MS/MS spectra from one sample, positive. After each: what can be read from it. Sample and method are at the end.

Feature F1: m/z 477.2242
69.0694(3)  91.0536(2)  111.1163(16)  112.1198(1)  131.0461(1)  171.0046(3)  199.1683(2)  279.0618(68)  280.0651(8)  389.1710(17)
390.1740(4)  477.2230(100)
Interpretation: [M+Na]+ of C27H34O6; a weak lead is CC(C)C(=O)OCC(C)(C)C(OC(=O)c1ccccc1C(=O)OCc1ccccc1)C(C)C or something close to it. Class: Benzene and substituted derivatives. Confidence 0.56. RT = 625 s.
Chance of each structure for C27H34O6 [M+Na]+: CC(C)C(=O)OCC(C)(C)C(OC(=O)c1ccccc1C(=O)OCc1ccccc1)C(C)C 56% | CCCC(=O)OCC(C)(C)C(OC(=O)c1ccccc1C(=O)OCc1ccccc1)C(C)C 8% | CC(C)C(=O)OC(C(C)C)C(C)(C)COC(=O)c1ccccc1C(=O)OCc1ccccc1 (in silico) 3% | none of these 33%
Fragment ions: 69.0694: C5H9+ | 111.1163: C8H15+ | 279.0618: C15H12NaO4+ | 389.1710: C23H26NaO4+ (loss of C4H8O2) | 477.2230: C27H34NaO6+ (precursor)

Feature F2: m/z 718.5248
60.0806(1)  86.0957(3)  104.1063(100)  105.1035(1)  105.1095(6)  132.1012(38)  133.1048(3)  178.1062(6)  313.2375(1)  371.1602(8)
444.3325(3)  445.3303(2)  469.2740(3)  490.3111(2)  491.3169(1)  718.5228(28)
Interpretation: Ion formula probably C42H72NO8+. RT = 631 s.
Fragment ions: 104.1063: C5H14NO+ | 132.1012: C6H14NO2+ | 178.1062: C7H16NO4+ | 718.5228: C42H72NO8+ (precursor)

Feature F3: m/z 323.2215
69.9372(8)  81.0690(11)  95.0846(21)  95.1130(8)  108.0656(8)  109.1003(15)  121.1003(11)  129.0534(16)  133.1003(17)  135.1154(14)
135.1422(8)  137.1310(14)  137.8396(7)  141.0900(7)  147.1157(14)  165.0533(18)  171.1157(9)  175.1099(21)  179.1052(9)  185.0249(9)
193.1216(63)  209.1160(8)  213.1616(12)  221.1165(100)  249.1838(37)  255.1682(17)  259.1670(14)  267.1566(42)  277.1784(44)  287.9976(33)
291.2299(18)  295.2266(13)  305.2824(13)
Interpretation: Ion C19H31O4+, likely [M+H]+ of C19H30O4; structure open. Confidence 0.84. RT = 631 s.
Fragment ions: 81.0690: C6H9+ | 95.0846: C7H11+ | 109.1003: C8H13+ | 121.1003: C9H13+ | 129.0534: C6H9O3+ | 133.1003: C10H13+ | 135.1154: C10H15+ | 137.1310: C10H17+ | 141.0900: C8H13O2+ | 147.1157: C11H15+ | 165.0533: C9H9O3+ | 171.1157: C13H15+ | 175.1099: C12H15O+ | 179.1052: C11H15O2+ | 193.1216: C12H17O2+ | 209.1160: C12H17O3+ | 221.1165: C13H17O3+ | 249.1838: C16H25O2+ (loss of C3H6O2) | 277.1784: C17H25O3+ (loss of C2H6O)

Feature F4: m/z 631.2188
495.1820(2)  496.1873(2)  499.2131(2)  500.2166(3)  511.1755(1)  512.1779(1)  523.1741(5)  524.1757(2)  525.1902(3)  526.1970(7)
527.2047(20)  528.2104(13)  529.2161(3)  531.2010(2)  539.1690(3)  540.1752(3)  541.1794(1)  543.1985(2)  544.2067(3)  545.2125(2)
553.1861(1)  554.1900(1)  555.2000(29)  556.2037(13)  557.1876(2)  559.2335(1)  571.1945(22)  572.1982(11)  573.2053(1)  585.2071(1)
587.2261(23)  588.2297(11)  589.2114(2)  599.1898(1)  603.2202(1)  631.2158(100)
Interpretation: Ion C36H31N4O7+, likely [M+H]+ of C36H30N4O7; structure open. Confidence 0.81. RT = 638 s.
Chance of each structure for C36H30N4O7 [M+H]+: C=CC1=C(C(=O)OC)c2cc3[nH]c(cc4nc(c5c6[nH]c(cc1n2)c(C)c6C(=O)C5C(=O)OC)C(C=CC(=O)O)=C4C)c(C)c3C=C 22% | none of these 78%
Fragment ions: 496.1873: C34H26NO3+ | 500.2166: C32H28N4O2+• | 525.1902: C33H25N4O3+ | 531.2010: C32H27N4O4+ | 539.1690: C33H23N4O4+ (loss of C3H8O3) | 540.1752: C30H26N3O7+ (loss of C6H5N) | 543.1985: C33H27N4O4+ (loss of C3H4O3) | 555.2000: C34H27N4O4+ (loss of C2H4O3) | 571.1945: C34H27N4O5+ (loss of C2H4O2) | 587.2261: C35H31N4O5+ (loss of CO2) | 599.1898: C35H27N4O6+ (loss of CH4O) | 631.2158: C36H31N4O7+ (precursor)

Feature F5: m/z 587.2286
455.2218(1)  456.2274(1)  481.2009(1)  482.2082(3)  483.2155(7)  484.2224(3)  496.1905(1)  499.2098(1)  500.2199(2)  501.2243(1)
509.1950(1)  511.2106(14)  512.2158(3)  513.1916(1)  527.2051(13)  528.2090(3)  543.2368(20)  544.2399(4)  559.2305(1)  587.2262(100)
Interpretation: Ion formula probably C35H31N4O5+. Confidence 0.61. RT = 651 s.
Chance of each structure for C35H30N4O5 [M+H]+: C=CC1=C(C)c2cc3[nH]c(cc4nc(c5c6[nH]c(cc1n2)c(C)c6C(O)=C5C(=O)OC)C(C=CC(=O)O)=C4C)c(C)c3C=C 44% | C=CC1=C(C)c2cc3[nH]c(cc4nc(c5c6[nH]c(cc1n2)c(C)c6C(=O)C5C(=O)OC)C(C=CC1OO1)=C4C)c(C)c3C=C 3% | none of these 53%
Fragment ions: 455.2218: C31H27N4+ | 481.2009: C32H25N4O+ | 482.2082: C34H28NO2+ | 500.2199: C34H30NO3+ (loss of CHN3O2) | 511.2106: C33H27N4O2+ (loss of C2H4O3) | 527.2051: C33H27N4O3+ (loss of C2H4O2) | 543.2368: C34H31N4O3+ (loss of CO2) | 559.2305: C34H31N4O4+ (loss of CO) | 587.2262: C35H31N4O5+ (precursor)

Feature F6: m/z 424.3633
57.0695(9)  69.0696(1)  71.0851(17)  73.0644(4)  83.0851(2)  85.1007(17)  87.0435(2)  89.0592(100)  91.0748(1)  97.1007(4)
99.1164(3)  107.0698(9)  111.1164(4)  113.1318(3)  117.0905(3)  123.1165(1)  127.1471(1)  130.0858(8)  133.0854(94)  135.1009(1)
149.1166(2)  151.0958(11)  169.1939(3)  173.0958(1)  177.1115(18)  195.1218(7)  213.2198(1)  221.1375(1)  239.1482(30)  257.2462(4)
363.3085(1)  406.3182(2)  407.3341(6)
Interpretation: Likely Laureth-5, CCCCCCCCCCCCOCCOCCOCCOCCOCCO or a close isomer (C22H46O6, [M+NH4]+). Class: Organooxygen compounds. Confidence 0.81. RT = 653 s.
Chance of each structure for C22H46O6 [M+NH4]+: Laureth-5, CCCCCCCCCCCCOCCOCCOCCOCCOCCO 81% | none of these 19%
Fragment ions: 57.0695: C4H9+ | 71.0851: C5H11+ | 73.0644: C4H9O+ | 85.1007: C6H13+ | 97.1007: C7H13+ | 107.0698: C4H11O3+ | 151.0958: C6H15O4+ | 195.1218: C8H19O5+ | 239.1482: C10H23O6+ | 407.3341: C22H47O6+ (loss of NH3)

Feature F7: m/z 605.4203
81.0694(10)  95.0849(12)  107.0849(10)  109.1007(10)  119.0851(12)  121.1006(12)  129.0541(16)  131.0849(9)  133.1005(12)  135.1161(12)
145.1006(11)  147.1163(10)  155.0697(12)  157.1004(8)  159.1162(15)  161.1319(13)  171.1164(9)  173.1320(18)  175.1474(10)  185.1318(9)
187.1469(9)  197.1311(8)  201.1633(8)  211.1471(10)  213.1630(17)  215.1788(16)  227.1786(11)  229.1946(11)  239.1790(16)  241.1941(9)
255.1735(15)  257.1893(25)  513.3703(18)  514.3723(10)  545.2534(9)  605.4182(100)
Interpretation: Ranked ion formulas (unconfirmed): C39H57O5+ 0.68. If right, neutral C39H56O5, [M+H]+. If C39H57O5+: fragment formulas: 513.3703 C36H49O2+, 257.1893 C18H25O+, 255.1735 C18H23O+, 241.1941 C18H25+, 239.1790 C18H23+, 229.1946 C17H25+, 227.1786 C17H23+, 215.1788 C16H23+, 213.1630 C16H21+, 211.1471 C16H19+, 201.1633 C15H21+, 197.1311 C15H17+, 187.1469 C14H19+, 185.1318 C14H17+, 175.1474 C13H19+, 173.1320 C13H17+, 171.1164 C13H15+, 161.1319 C12H17+, 159.1162 C12H15+, 157.1004 C12H13+, 155.0697 C8H11O3+, 147.1163 C11H15+, 145.1006 C11H13+, 135.1161 C10H15+, 133.1005 C10H13+, 131.0849 C10H11+, 129.0541 C6H9O3+, 121.1006 C9H13+, 119.0851 C9H11+, 109.1007 C8H13+, 107.0849 C8H11+, 95.0849 C7H11+, 81.0694 C6H9+. RT = 655 s

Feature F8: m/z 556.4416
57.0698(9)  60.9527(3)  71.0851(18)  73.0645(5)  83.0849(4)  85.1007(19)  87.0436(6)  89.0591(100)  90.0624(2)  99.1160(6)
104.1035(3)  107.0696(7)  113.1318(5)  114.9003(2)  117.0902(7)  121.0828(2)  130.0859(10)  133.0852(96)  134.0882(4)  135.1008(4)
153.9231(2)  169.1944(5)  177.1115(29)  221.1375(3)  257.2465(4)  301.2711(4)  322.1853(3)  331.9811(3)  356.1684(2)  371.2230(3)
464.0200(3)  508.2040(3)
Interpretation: [M+NH4]+ of C28H58O9; a weak lead is Octaethylene glycol monododecyl ether, CCCCCCCCCCCCOCCOCCOCCOCCOCCOCCOCCOCCO or something close to it. Class: Organooxygen compounds. Confidence 0.55. RT = 661 s.
Chance of each structure for C28H58O9 [M+NH4]+: Octaethylene glycol monododecyl ether, CCCCCCCCCCCCOCCOCCOCCOCCOCCOCCOCCOCCO 55% | none of these 45%
Fragment ions: 57.0698: C4H9+ | 71.0851: C5H11+ | 73.0645: C4H9O+ | 83.0849: C6H11+ | 85.1007: C6H13+ | 87.0436: C4H7O2+ | 89.0591: C4H9O2+ | 99.1160: C7H15+ | 107.0696: C4H11O3+ | 113.1318: C8H17+ | 117.0902: C6H13O2+ | 133.0852: C6H13O3+ | 135.1008: C6H15O3+ | 169.1944: C12H25+ | 177.1115: C8H17O4+ | 257.2465: C16H33O2+

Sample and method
Source given for the study: environmental samples
Instrument: LTQ Orbitrap Elite
Sample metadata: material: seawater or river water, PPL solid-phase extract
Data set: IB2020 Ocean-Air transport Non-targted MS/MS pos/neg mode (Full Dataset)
